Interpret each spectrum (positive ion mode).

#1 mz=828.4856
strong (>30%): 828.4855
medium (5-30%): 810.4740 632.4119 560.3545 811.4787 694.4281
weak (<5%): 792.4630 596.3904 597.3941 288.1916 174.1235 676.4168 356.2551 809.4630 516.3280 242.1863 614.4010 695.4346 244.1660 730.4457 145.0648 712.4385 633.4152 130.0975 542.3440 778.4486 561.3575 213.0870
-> Losses from the precursor: H2O to 810.4740, 2 H2O to 792.4630. Low-mass fragments fit 174.1235 C7H16N3O2+, 130.0975 C5H12N3O+. Observed at 2.7 min.

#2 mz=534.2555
strong (>30%): 270.1085 [C11H16N3O5+] 200.0917 [C9H14NO4+] 341.1820 [C15H25N4O5+] 201.1233 [C9H17N2O3+]
medium (5-30%): 334.1971 [C14H28N3O6+] 279.1202 369.1766 [C16H25N4O6+] 127.0866 [C6H11N2O+] 155.0815 [C7H11N2O2+] 213.0869 [C9H13N2O4+] 201.0953 100.0757 [C5H10NO+] 159.0917 [C10H11N2+] 271.1118 301.1393 [C13H21N2O6+] 182.0811 [C9H12NO3+] 187.1076 [C8H15N2O3+] 342.1848 154.0863 [C8H12NO2+] 202.1269
weak (<5%): 323.1718 [C15H23N4O4+] 335.2002 198.1240 [C9H16N3O2+] 283.1280 324.1554 312.1548 265.1547 205.0972
-> Best ion formula, uncertain: C25H36N5O8+. Estimated probability 0.65. Observed at 2.7 min.

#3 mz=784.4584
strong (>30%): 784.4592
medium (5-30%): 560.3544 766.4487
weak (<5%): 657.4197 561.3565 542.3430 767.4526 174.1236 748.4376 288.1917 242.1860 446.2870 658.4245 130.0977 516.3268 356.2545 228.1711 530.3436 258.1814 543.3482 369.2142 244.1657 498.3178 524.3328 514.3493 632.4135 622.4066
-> Losses from the precursor: H2O to 766.4487. Low-mass fragments fit 174.1236 C7H16N3O2+, 130.0977 C5H12N3O+. Observed at 2.7 min.

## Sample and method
Species: Streptomyces sp.
Mass spectrometer: Q Exactive
Preparation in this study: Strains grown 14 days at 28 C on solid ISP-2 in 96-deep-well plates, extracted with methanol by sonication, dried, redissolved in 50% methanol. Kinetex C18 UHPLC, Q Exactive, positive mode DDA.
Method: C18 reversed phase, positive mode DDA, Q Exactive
Time: 14 days
Medium: ISP-2 agar
Extract: methanol
Material: culture extract
Project: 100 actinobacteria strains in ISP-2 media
